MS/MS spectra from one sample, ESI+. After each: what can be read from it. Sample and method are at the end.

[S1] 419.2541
95.0897 (126)
98.9850 (365)
119.0500 (177) = C8H7O+
135.1154 (247)
136.0750 (1000) = C8H10NO+
147.0443 (177) = C9H7O2+
155.0101 (667)
165.0551 (564) = C9H9O3+
166.0562 (210)
182.0801 (148)
Call: Ion formula probably C23H35N2O5+. Likely class: Carboxylic acids and derivatives. Estimated probability 0.52. tR 295 s.

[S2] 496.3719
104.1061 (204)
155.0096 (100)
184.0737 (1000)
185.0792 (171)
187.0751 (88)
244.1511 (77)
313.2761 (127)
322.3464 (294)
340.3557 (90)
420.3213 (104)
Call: Unassigned. tR 310 s.

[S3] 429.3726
109.1030 (104)
122.0680 (62)
125.0573 (58)
137.0971 (129) = C9H13O+
147.1151 (64)
149.0979 (55)
165.0919 (1000) = C10H13O2+
166.0936 (137)
187.1117 (76) = C13H15O+
205.1212 (73)
Call: Ion formula probably C29H49O2+. Estimated probability 0.85. tR 317 s.

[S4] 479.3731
149.0970 (70) = C10H13O+
163.1120 (84) = C11H15O+
165.0920 (1000) = C10H13O2+
166.0939 (166)
175.1143 (72)
177.0920 (187) = C11H13O2+
191.1065 (153) = C12H15O2+
205.1213 (229)
219.1401 (87)
443.3506 (93) = C29H47O3+ (loss of 2 H2O)
Call: Ion C29H51O5+, likely [M+H]+ of C29H50O5; structure open. A better scan would help confirm this. Estimated probability 0.74. tR 278 s.
Candidates for C29H50O5 [M+H]+, with the chance of each: Cc1c(C)c2c(c(C)c1O)CCC(C)(CCCC(C)CCCC(C)(O)CCC(O)C(C)(C)O)O2 (0.17); Cc1c(C)c2c(c(C)c1O)CCC(C)(CCCC(CO)CCCC(CO)CCCC(C)CO)O2 (0.07); CCC(O)C(O)CCC(C)(O)CCCC(C)CCCC1(C)CCc2c(C)c(O)c(C)c(C)c2O1 (0.05); something else (0.71)

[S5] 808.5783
146.9825 (321) = C2H5NaO4P+
184.0739 (1000)
185.0768 (75)
603.5348 (51)
622.4826 (46) = C33H69NO7P+
625.5139 (134)
626.5181 (86)
749.5040 (106)
750.5092 (41)
808.5777 (102) = C44H84NNaO8P+ precursor
Call: Ion formula probably C44H84NNaO8P+. Likely class: Glycerophospholipids. A better scan would help confirm this. Estimated probability 0.84. tR 321 s.

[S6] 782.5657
86.0952 (69)
146.9821 (461) = C2H5NaO4P+
184.0739 (1000)
577.5178 (71)
597.4857 (84)
599.5003 (125) = C37H68NaO4+
721.4813 (71)
723.4902 (97) = C39H73NaO8P+ (loss of C3H9N)
780.5523 (74)
782.5652 (142) = C42H82NNaO8P+ precursor
Call: Ion formula probably C42H82NNaO8P+. Estimated probability 0.64. tR 309 s.

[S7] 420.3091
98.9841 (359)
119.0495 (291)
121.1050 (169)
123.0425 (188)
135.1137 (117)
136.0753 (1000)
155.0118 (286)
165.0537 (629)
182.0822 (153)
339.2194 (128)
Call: Likely Tyr-C16:0, CCCCCCCCCCCCCCCC(=O)NC(Cc1ccc(O)cc1)C(=O)O or a close isomer (C25H41NO4, [M+H]+). tR 297 s.

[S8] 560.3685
104.1074 (212) = C5H14NO+
146.9818 (146) = C2H5NaO4P+
152.1107 (69)
176.9913 (94)
195.0045 (82)
227.1003 (68)
355.3196 (157) = C22H43O3+
501.2034 (73)
501.2937 (1000) = C24H47NaO7P+ (loss of C3H9N)
502.3020 (283)
Call: A weak lead: LPC 19:0, C27H56NO7P, [M+Na]+. Estimated probability 0.52. tR 287 s.

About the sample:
Organism: Mus musculus
Acquired on: impact
Material: feces
Genotype: ApoE knockout
Study: ApoE-Knockout Mice Hypoxia Antibiotics
